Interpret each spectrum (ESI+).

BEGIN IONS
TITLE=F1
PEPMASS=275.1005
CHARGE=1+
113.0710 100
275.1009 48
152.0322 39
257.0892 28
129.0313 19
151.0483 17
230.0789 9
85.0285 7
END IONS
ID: Fragments: 257.0892 C12H14N2NaO3+, 152.0322 C5H7NNaO3+, 129.0313 C7H6NaO+, 113.0710 C5H9N2O+. Ion formula probably C12H16N2NaO4+. (p = 0.54). Observed at 0.5 min.
Possible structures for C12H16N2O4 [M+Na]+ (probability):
NC(CCC(=O)NCc1ccccc1O)C(=O)O, p=0.21
NC(CCC(=O)NCc1ccc(O)cc1)C(=O)O, p=0.10
other, p=0.69

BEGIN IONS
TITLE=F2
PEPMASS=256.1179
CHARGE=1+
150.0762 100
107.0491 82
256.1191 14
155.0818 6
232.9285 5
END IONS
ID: Ion formula probably C12H18NO5+. A better scan would help confirm this. (p = 0.72). Observed at 0.6 min.

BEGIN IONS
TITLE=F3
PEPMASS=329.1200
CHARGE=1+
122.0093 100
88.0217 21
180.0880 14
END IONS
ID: Formula candidates: C11H25N2O5S2+ (100% of fragment height). Observed at 0.7 min.

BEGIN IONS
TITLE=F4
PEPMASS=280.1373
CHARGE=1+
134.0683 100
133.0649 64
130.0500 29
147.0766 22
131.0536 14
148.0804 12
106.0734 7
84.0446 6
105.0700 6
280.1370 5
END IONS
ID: C14H19N2O4+; most likely C14H18N2O4 as [M+H]+. No structure assigned. The selected precursor is its M+1 isotope peak. (p = 0.71). Observed at 1.5 min.

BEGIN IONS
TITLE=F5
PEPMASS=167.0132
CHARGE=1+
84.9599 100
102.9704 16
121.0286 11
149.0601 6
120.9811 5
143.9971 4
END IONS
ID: Likely inorganic or metal-containing ion. (p = 0.80). Observed at 1.5 min.

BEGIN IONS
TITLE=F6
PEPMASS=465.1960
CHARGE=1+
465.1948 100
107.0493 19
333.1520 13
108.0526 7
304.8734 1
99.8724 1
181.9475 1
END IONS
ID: C18H34NaO12+; most likely C18H34O12 as [M+Na]+. No structure assigned. Another ion of the same compound would help confirm this. (p = 0.89). Observed at 1.6 min.

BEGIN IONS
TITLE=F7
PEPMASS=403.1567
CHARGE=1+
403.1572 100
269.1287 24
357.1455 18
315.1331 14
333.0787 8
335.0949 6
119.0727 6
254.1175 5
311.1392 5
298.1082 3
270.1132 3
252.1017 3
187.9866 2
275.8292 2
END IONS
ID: Ion formula probably C16H28NaO10+. A better scan would help confirm this. Observed at 1.8 min.

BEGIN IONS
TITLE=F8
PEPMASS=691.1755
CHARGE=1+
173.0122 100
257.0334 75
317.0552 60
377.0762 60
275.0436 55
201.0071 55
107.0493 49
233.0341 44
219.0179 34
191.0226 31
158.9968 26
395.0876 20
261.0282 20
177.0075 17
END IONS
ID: Formula candidates: C25H41O18P2+ (100% of fragment height). Small ions: 107.0493 C7H7O+. Observed at 2.1 min.

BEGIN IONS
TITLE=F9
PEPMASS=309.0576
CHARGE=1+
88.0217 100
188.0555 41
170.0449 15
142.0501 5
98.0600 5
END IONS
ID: Formula candidates: C10H17N2O5S2+ (100% of fragment height). The first would be C10H16N2O5S2 as [M+H]+. Assuming C10H17N2O5S2+: fragment formulas: 170.0449 C7H8NO4+, 142.0501 C6H8NO3+, 98.0600 C5H8NO+, 88.0217 C3H6NS+. Observed at 2.2 min.

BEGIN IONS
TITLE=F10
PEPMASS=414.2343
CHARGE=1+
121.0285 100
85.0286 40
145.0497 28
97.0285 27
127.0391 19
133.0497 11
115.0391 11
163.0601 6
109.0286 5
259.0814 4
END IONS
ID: Assigned ions: 121.0285 C7H5O2+, 85.0286 C4H5O2+. Tentatively hexyl 6-O-pentopyranosylhexopyranoside, CCCCCCOC1OC(COC2OCC(O)C(O)C2O)C(O)C(O)C1O or a related isomer (C17H32O10, [M+NH4]+). Class: Fatty Acyls. (p = 0.52). Observed at 2.3 min.
Possible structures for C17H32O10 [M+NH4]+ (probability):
hexyl 6-O-pentopyranosylhexopyranoside, CCCCCCOC1OC(COC2OCC(O)C(O)C2O)C(O)C(O)C1O, p=0.42
1-Hexanol arabinosylglucoside, CCCCCCOC1OC(COC2OC(CO)C(O)C2O)C(O)C(O)C1O, p=0.09
other, p=0.49

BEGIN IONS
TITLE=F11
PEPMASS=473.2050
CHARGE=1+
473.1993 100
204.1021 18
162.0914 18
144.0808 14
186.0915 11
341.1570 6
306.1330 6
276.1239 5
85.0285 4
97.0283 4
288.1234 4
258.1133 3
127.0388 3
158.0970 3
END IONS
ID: Small ions: 158.0970 C11H12N+, 144.0808 C10H10N+, 85.0285 C4H5O2+. Observed at 2.3 min.

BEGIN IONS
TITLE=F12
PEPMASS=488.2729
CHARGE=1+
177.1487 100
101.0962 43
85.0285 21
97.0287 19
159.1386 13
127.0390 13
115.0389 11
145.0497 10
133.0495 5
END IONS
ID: Ion formula probably C20H42NO12+. (p = 0.70). Observed at 2.3 min.

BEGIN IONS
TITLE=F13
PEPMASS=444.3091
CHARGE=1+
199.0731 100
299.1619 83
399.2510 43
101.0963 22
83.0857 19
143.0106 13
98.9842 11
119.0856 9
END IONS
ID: Fragments: 399.2510 C18H40O7P+, 299.1619 C12H28O6P+, 199.0731 C6H16O5P+, 101.0963 C6H13O+. C20H47NO7P+; most likely C20H43O7P as [M+NH4]+. No structure assigned. (p = 0.84). Observed at 5.3 min.
Possible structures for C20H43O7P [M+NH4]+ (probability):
CCCCCCOCCOP(=O)(OCCOCCCC)OCCOCCCC (in silico), p=0.10
other, p=0.90

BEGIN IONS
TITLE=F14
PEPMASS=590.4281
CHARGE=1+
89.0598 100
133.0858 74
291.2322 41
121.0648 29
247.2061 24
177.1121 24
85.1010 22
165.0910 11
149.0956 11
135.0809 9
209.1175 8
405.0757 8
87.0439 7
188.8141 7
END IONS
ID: Fragments: 291.2322 C19H31O2+, 247.2061 C17H27O+, 121.0648 C8H9O+, 85.1010 C6H13+. Tentatively CCCCCCCCCc1ccc(OCCOCCOCCOCCOCCOCCOCCOCCO)cc1 or a related isomer (C31H56O9, [M+NH4]+). Class: Phenol ethers. (p = 0.52). Observed at 5.4 min.
Possible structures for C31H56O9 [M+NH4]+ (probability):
CCCCCCCCCc1ccc(OCCOCCOCCOCCOCCOCCOCCOCCO)cc1, p=0.30
CCCCCCC(C)(C)c1ccc(OCCOCCOCCOCCOCCOCCOCCOCCO)cc1, p=0.20
other, p=0.50

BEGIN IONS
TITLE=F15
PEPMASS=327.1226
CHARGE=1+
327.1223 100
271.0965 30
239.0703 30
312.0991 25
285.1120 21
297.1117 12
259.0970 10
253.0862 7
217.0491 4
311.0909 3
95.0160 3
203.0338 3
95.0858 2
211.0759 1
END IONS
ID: Peaks explained: 285.1120 C17H17O4+, 271.0965 C16H15O4+, 239.0703 C15H11O3+. C19H19O5+; most likely C19H18O5 as [M+H]+. No structure assigned. (p = 0.85). Observed at 5.4 min.

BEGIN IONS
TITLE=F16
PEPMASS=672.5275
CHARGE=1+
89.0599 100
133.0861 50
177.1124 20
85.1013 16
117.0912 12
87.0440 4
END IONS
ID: Main product ions: 133.0861 C6H13O3+, 89.0599 C4H9O2+. Tentatively CCCCCCCCCCCCCCOCCOCCOCCOCCOCCOCCOCCOCCOCCOCCO or a related isomer (C34H70O11, [M+NH4]+). Class: Organooxygen compounds. (p = 0.57). Observed at 5.7 min.
Possible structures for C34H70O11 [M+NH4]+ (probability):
CCCCCCCCCCCCCCOCCOCCOCCOCCOCCOCCOCCOCCOCCOCCO, p=0.57
other, p=0.43

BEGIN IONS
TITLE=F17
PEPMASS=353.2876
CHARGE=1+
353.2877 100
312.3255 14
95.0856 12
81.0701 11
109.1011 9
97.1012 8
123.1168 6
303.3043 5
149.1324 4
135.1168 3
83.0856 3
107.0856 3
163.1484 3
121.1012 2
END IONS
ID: Small ions: 123.1168 C9H15+, 109.1011 C8H13+, 97.1012 C7H13+, 95.0856 C7H11+, 81.0701 C6H9+. Observed at 5.9 min.

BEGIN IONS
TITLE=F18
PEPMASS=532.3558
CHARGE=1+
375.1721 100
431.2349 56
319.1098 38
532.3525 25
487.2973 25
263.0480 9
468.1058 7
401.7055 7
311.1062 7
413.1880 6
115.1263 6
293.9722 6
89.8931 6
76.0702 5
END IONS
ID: Formula candidates: C31H51NO4P+ (61% of fragment height). Losses from the precursor: C2H7N to 487.2973. Observed at 6.8 min.

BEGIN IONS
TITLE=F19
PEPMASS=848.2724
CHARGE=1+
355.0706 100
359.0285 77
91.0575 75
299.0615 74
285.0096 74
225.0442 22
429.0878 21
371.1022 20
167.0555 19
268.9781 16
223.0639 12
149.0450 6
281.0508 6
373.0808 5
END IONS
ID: Likely siloxane background ion. (p = 0.95). Observed at 7.0 min.

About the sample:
Organism or sample type: Cucumis melo
Mass spectrometer: Q Exactive
This injection: treatment: Pseudomonas 3610; material: root
Dataset: bacterized plants
MassIVE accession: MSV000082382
